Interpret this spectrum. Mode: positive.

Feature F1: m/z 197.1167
95.0483 (10, C6H7O+ (C5H10O2 lost)), 97.0632 (6, C6H9O+ (C5H8O2 lost)), 105.0347 (10, C7H5O+ (C4H12O2 lost)), 105.0563 (7, C4H9O3+ (C7H8 lost)), 119.0855 (5, C9H11+ (C2H6O3 lost)), 161.1028 (11), 173.0845 (7), 179.0821 (4), 179.1070 (13, C11H15O2+ (H2O lost)), 197.1154 (100, C11H17O3+ (precursor))
C11H17O3+; most likely C11H16O3 as [M+H]+. No structure assigned. It comes off at 306 s.
Chance of each structure for C11H16O3 [M+H]+: 45% Loliolide, CC1(C)CC(O)CC2(C)OC(=O)C=C12; 7% methyl (2R)-2-[(5-oxocyclopenten-1-yl)methyl]butanoate, CCC(CC1=CCCC1=O)C(=O)OC; 3% C=CCC1OC2CCCOC2CC1=O; 45% none of these

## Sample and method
Source given for the study: environmental samples
Instrument: maXis
Sample: material: soil swab near human cadaver; setting: semi-arid steppe facility; method: reverse phase C18, positive ESI, maXis II; treatment: cadaver decomposition
Title: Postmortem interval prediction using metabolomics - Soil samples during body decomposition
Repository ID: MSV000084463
